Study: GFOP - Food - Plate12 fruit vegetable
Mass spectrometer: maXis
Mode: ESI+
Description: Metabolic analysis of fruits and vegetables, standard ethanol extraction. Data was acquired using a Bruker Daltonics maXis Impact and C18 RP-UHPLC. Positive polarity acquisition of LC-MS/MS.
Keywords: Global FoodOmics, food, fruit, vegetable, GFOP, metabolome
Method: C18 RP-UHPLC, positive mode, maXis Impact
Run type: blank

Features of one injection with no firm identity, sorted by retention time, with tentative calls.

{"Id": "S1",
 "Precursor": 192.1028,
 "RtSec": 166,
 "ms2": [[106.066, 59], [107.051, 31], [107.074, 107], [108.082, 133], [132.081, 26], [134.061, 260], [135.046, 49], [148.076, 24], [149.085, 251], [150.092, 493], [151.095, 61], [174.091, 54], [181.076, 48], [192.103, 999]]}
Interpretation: Precursor loses H2O to 174.091, C2H2O to 150.092. Fragments with one fitting formula: 150.092 C9H12NO+, 132.081 C9H10N+, 106.066 C7H8N+. No confident formula. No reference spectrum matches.

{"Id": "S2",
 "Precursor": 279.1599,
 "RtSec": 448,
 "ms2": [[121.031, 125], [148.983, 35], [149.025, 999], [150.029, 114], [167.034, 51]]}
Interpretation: Likely formula C16H22O4 ([M+H]+, ion C16H23O4+). Some main peaks are unassigned, so the spectrum may be mixed.

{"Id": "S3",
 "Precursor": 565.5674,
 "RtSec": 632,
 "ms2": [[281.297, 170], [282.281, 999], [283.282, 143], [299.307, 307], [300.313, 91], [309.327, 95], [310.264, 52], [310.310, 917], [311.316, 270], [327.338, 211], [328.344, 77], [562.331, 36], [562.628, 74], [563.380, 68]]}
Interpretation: Tentatively N-[2-(hexadecanoylamino)ethyl]octadecanamide, CCCCCCCCCCCCCCCCCC(=O)NCCNC(=O)CCCCCCCCCCCCCCC or a related isomer (C36H72N2O2, [M+H]+). Class: Fatty Acyls. Confidence 0.52.
Fragment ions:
- 281.297 = C18H37N2+
- 282.281 = C18H36NO+
- 299.307 = C18H39N2O+
- 309.327 = C20H41N2+
- 310.310 = C20H40NO+
- 327.338 = C20H43N2O+
Chance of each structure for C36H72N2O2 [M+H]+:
- N-[2-(hexadecanoylamino)ethyl]octadecanamide, CCCCCCCCCCCCCCCCCC(=O)NCCNC(=O)CCCCCCCCCCCCCCC: 42%
- something else: 58%

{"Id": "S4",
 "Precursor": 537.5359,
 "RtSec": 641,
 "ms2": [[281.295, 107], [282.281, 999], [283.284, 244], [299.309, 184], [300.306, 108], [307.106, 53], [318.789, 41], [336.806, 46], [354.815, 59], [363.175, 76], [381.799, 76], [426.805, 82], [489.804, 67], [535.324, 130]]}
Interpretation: Composition C34H69N2O2+; not identified further. This scan alone may not settle the call.

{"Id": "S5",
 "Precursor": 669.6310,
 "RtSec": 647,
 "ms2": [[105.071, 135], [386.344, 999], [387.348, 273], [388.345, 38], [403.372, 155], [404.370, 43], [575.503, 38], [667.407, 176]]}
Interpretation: Tentatively CCCCCCCCCCCCCCCCCC(=O)NCc1cccc(CNC(=O)CCCCCCCCCCCCCCCCC)c1 or a related isomer (C44H80N2O2, [M+H]+). Confidence 0.58.
Fragment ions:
- 386.344 = C26H44NO+
Chance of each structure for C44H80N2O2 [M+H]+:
- CCCCCCCCCCCCCCCCCC(=O)NCc1cccc(CNC(=O)CCCCCCCCCCCCCCCCC)c1: 58%
- something else: 42%

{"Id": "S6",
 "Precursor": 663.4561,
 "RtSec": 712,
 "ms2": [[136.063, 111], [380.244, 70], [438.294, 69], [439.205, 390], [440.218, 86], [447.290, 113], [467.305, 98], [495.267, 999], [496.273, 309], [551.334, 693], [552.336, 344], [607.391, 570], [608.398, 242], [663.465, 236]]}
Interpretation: Likely Tris(2,4-di-tert-butylphenyl)phosphate, CC(C)(C)c1ccc(OP(=O)(Oc2ccc(C(C)(C)C)cc2C(C)(C)C)Oc2ccc(C(C)(C)C)cc2C(C)(C)C)c(C(C)(C)C)c1 (C42H63O4P, [M+H]+). Confidence 0.81.
Fragment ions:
- 439.205 = C26H32O4P+
- 495.267 = C30H40O4P+
- 607.391 = C38H56O4P+
- 608.398 = C38H57O4P+•
Chance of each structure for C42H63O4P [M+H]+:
- Tris(2,4-di-tert-butylphenyl)phosphate, CC(C)(C)c1ccc(OP(=O)(Oc2ccc(C(C)(C)C)cc2C(C)(C)C)Oc2ccc(C(C)(C)C)cc2C(C)(C)C)c(C(C)(C)C)c1: 81%
- something else: 19%
